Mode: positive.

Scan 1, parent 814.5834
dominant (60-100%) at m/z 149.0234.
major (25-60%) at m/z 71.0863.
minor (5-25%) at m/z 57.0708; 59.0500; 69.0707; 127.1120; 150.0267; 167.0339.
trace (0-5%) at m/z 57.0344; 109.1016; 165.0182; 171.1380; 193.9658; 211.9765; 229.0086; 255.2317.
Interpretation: Small ions: 71.0863 C5H11+, 59.0500 C3H7O+, 57.0708 C4H9+. Retention time: 41.8 min.

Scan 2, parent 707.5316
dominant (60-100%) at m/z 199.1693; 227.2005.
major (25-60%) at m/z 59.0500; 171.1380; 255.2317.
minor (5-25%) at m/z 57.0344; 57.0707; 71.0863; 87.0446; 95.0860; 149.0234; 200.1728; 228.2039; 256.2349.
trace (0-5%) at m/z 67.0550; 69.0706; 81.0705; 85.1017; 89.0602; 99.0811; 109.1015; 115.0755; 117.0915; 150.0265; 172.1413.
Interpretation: Likely CCCCCCCCCCCC(=O)OCCOCCOCCOCCOCCOCCOCCOCCOC(=O)CCCCCCCCC or a close isomer (C38H74O11, [M+H]+). Likely class: Glycerolipids. Retention time: 41.8 min.
Possible structures for C38H74O11 [M+H]+ (probability): CCCCCCCCCCCC(=O)OCCOCCOCCOCCOCCOCCOCCOCCOC(=O)CCCCCCCCC 0.71; something else 0.29

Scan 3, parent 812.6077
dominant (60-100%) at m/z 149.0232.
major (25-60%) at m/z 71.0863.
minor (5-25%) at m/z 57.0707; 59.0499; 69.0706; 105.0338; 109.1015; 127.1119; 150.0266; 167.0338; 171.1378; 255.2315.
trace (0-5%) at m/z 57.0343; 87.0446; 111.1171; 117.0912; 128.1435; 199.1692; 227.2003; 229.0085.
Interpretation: Small ions: 71.0863 C5H11+, 59.0499 C3H7O+, 57.0707 C4H9+. Retention time: 41.4 min.

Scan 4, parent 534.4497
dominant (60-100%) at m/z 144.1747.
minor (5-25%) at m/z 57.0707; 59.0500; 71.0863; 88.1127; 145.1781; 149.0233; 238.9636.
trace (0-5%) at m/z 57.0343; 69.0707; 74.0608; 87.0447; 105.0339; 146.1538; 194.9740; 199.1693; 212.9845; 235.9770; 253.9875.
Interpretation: Tentative composition C33H60NO4+. Retention time: 42.0 min.

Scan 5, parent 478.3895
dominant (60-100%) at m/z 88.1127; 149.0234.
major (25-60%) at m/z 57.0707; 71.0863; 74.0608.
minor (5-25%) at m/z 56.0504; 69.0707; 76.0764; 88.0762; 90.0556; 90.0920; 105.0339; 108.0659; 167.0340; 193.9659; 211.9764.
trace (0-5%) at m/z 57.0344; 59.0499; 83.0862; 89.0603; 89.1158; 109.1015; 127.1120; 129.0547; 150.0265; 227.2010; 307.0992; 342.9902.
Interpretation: Tentative composition C29H52NO4+. Retention time: 41.7 min.

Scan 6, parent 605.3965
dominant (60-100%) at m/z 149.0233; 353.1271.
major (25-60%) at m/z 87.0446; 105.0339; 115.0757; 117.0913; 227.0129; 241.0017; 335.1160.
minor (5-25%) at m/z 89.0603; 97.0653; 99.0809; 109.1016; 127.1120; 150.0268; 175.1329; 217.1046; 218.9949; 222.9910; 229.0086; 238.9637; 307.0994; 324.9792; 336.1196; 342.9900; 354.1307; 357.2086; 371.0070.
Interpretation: Small ions: 89.0603 C4H9O2+, 87.0446 C4H7O2+. Retention time: 42.0 min.

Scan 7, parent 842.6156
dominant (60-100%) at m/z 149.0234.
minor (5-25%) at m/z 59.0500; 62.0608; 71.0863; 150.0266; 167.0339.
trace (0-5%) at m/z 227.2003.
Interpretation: Small ions: 71.0863 C5H11+, 62.0608 C2H8NO+, 59.0500 C3H7O+. Retention time: 41.8 min.

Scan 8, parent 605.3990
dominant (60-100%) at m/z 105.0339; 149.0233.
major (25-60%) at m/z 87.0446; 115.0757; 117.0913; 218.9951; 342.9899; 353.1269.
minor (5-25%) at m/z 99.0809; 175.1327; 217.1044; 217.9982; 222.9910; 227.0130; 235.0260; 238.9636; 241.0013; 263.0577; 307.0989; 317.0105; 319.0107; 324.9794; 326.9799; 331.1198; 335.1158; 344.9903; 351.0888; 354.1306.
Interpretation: Small ions: 87.0446 C4H7O2+. Retention time: 41.6 min.

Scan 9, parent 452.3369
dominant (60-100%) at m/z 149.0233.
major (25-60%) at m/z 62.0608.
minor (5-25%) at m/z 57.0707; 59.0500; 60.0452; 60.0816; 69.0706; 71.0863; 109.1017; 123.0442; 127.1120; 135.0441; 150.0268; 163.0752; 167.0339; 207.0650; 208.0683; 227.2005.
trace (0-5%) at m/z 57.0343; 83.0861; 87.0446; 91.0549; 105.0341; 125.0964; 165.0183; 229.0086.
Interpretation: Small ions: 71.0863 C5H11+, 62.0608 C2H8NO+, 57.0707 C4H9+. Retention time: 41.7 min.

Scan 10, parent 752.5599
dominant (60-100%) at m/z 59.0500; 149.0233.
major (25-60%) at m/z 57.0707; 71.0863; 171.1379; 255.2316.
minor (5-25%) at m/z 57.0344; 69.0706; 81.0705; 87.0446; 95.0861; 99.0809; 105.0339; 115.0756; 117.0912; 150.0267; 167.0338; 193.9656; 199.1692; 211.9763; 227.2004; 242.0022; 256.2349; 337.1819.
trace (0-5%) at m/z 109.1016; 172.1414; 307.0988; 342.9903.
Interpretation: Formula candidates: C43H79NO7P+ 0.35. Small ions: 71.0863 C5H11+, 59.0500 C3H7O+, 57.0707 C4H9+. Retention time: 42.0 min.

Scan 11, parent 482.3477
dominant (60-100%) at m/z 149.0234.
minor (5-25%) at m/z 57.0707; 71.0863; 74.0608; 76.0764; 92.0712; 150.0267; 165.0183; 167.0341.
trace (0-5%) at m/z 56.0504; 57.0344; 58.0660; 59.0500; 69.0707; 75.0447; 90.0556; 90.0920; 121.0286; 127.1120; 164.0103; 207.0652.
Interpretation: Small ions: 74.0608 C3H8NO+, 71.0863 C5H11+, 57.0707 C4H9+. Retention time: 42.0 min.

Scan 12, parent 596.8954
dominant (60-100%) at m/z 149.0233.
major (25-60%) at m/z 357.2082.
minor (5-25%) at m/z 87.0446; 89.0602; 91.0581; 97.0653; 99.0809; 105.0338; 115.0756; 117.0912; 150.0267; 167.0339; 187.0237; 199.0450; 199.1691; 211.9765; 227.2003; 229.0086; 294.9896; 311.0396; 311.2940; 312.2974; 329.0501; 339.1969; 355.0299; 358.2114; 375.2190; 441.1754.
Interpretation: Small ions: 89.0602 C4H9O2+, 87.0446 C4H7O2+. Retention time: 41.4 min.

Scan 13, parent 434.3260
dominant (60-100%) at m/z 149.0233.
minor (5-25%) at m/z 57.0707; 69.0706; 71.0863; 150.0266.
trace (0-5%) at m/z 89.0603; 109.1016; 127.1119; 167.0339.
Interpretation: Tentative composition C26H44NO4+. Retention time: 41.2 min.

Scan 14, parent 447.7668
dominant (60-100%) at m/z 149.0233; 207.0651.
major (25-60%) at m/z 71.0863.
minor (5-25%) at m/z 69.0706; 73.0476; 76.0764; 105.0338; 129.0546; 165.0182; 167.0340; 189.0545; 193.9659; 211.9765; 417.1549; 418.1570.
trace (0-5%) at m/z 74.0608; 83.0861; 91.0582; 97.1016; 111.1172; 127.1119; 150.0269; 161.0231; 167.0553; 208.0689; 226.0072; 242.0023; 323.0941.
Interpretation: Small ions: 76.0764 C3H10NO+, 71.0863 C5H11+, 69.0706 C5H9+. Retention time: 41.8 min.

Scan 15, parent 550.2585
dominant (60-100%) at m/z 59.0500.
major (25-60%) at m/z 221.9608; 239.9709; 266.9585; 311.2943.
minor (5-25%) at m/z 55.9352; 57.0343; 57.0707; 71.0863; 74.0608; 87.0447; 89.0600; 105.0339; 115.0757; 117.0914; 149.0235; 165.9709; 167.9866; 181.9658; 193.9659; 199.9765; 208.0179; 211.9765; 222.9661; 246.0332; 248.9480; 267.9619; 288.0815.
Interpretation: Small ions: 87.0447 C4H7O2+, 71.0863 C5H11+, 59.0500 C3H7O+. Retention time: 41.4 min.

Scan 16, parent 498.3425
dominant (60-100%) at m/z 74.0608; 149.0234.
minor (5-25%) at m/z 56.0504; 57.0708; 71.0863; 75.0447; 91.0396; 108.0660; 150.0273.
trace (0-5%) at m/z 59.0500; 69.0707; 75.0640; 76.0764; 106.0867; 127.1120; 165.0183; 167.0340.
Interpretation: Small ions: 108.0660 C3H10NO3+, 74.0608 C3H8NO+, 71.0863 C5H11+. Retention time: 41.9 min.

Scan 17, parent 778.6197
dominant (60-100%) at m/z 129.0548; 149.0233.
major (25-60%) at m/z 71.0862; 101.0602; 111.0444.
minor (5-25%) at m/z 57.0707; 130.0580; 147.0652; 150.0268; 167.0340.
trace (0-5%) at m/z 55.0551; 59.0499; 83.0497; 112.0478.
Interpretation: Small ions: 71.0862 C5H11+, 57.0707 C4H9+. Retention time: 41.6 min.

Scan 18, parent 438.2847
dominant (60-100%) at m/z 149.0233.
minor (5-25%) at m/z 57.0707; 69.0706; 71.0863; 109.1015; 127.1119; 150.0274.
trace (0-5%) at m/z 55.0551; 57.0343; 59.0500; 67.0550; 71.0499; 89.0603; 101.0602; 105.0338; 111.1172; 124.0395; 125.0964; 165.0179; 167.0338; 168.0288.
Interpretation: Tentative composition C24H40NO6+. Retention time: 41.2 min.

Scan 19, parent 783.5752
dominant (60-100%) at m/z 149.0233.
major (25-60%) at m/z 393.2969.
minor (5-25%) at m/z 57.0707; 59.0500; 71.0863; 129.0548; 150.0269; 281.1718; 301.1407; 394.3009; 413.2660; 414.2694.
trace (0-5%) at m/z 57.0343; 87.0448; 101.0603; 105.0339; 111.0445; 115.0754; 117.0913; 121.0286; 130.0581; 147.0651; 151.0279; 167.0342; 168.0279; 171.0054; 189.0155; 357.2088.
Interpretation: Small ions: 71.0863 C5H11+, 59.0500 C3H7O+, 57.0707 C4H9+. Retention time: 41.9 min.

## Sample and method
Source: Theonella swinhoei
Instrument: Q Exactive
Strain: yellow chemotype
Project: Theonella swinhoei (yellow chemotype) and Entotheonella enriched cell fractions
